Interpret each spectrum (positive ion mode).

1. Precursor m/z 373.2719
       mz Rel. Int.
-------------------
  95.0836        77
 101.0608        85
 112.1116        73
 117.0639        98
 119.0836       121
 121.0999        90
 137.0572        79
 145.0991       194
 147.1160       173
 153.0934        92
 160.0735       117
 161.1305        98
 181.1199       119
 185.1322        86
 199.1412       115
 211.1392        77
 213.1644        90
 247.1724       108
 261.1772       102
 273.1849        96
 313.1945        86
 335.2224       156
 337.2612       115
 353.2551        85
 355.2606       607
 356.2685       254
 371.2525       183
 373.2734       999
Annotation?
Composition C24H37O3+; not identified further. RT 4.6 min.

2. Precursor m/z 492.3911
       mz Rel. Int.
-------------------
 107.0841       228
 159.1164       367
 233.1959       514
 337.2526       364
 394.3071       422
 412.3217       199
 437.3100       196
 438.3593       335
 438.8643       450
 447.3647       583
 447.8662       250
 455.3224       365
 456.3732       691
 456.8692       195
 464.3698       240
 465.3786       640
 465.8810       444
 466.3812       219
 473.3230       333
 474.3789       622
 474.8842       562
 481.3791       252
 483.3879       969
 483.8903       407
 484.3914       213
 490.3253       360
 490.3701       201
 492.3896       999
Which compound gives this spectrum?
Precursor loses H2O to 474.3789, HCN to 465.3786, 3 H2O to 438.3593. Small ions: 159.1164 C12H15+. No formula scored well. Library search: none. RT 4.6 min.

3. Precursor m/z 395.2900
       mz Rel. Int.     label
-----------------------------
  81.0700        18   C6H9+
  87.0912        21 C4H11N2+
 109.0996        43
 129.0685        21  C10H9+
 135.0781        20
 147.0800        21 C10H11O+
 151.0744        17 C9H11O2+
 157.1037        32
 161.0934        17
 165.0888        20
 173.1272        20 C8H17N2O2+
 175.0762        25
 175.1123        27
 245.1839        36 C12H25N2O3+
 273.1876        60
 294.1287        20
 330.2436        55
 331.2523        18
 359.1829        19
 359.2674       123 C22H35N2O2+ loss of 2 H2O
 360.2615        23
 377.1897        21
 377.2778       394 C22H37N2O3+ loss of H2O
 378.2839       122
 379.2916        17
 393.2239        37
 393.2806        20
 395.2887       999 precursor
Best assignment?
Best ion formula, uncertain: C22H39N2O4+. This scan alone may not settle the call. Estimated probability 0.81. RT 4.6 min.

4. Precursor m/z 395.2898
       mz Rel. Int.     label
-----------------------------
  87.0926        48
 145.0974        14
 147.0805        15 C10H11O+
 149.0953        15 C10H13O+
 163.0732        26
 175.0752        21 C11H11O2+
 175.1088        34
 176.1505        13
 190.0914        14
 218.1590        13
 227.1761        20
 231.1739        13
 245.1878        31 C17H25O+
 255.1696        14 C13H23N2O3+
 273.1827        25
 330.2393        53
 331.2397        15
 341.2493        27
 359.2695       107
 360.2536        21
 375.2173        15
 377.1877        13
 377.2791       359 C22H37N2O3+ loss of H2O
 378.2849        62
 379.2953        25
 393.2372        23
 393.2753        23
 395.2905       999 precursor
What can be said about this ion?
Best ion formula, uncertain: C22H39N2O4+. This scan alone may not settle the call. Estimated probability 0.81. RT 4.6 min.

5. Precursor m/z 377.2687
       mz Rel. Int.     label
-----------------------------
 109.0995        48
 121.0997        48  C9H13+
 131.0851        68 C10H11+
 135.1171        52 C10H15+
 145.1009       127 C11H13+
 147.1145        47
 159.1150        73
 161.1278        56
 163.1122        45
 173.1334        61
 187.1454        62
 193.1219        45 C12H17O2+
 231.1387        49
 281.2279        65
 295.2373        52
 305.2241        54 C23H29+ loss of H8O4
 323.2364       223 C23H31O+ loss of 3 H2O
 324.2396        58
 329.2430        45
 341.2468       999 C23H33O2+ loss of 2 H2O
 342.2519       211
 343.2505        47
 357.2361        49
 359.1886        56
 359.2568       361 C23H35O3+ loss of H2O
 360.2583        57
 361.2765        59
 377.2734       248
Which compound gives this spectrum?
Composition C23H37O4+; not identified further. This scan alone may not settle the call. Estimated probability 0.97. RT 4.6 min.

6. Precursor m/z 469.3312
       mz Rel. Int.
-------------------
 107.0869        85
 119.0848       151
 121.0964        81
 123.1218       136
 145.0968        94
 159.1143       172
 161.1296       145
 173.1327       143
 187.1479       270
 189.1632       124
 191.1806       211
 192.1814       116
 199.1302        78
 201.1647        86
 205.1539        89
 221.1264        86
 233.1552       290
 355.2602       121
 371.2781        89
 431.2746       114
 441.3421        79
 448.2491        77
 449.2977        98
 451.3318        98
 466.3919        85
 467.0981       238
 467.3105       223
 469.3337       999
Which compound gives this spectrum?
Small ions: 145.0968 C6H13N2O2+, 121.0964 C4H13N2O2+, 119.0848 C9H11+. No formula scored well. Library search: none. RT 4.6 min.

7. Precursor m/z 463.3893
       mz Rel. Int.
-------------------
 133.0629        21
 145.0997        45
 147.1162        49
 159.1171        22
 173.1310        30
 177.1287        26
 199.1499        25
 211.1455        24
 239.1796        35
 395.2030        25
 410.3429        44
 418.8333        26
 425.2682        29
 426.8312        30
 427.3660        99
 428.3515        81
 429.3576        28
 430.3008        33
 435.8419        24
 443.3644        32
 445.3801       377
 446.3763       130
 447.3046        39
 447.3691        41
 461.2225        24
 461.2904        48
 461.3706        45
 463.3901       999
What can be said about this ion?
Precursor loses H2O + NH3 to 428.3515, 2 H2O to 427.3660. Small ions: 173.1310 C13H17+, 147.1162 C11H15+, 145.0997 C11H13+. No formula scored well. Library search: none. RT 4.7 min.

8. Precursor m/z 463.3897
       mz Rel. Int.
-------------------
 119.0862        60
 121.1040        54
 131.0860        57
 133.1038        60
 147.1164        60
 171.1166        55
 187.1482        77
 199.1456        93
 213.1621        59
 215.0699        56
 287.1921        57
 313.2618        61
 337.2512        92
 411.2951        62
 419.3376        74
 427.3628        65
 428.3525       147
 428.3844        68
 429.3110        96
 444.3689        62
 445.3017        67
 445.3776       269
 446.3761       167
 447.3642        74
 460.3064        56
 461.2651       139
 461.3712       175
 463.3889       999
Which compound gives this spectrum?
Best ion formula, uncertain: C28H51N2O3+. This scan alone may not settle the call. RT 4.7 min.

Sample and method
Species: Mus musculus
MS platform: maXis
Study design: Metabolomics of a mouse model of autism induced by maternal immune stimulation (poly I:C) in pregnant mice, with offspring or dams carrying or not Streptococcus colonization. Many tissues and biofluids (feces, brain, liver, placenta, intestine, serum, urine) were sampled.
Sample: treatment: saline, Streptococcus; material: feces
Study: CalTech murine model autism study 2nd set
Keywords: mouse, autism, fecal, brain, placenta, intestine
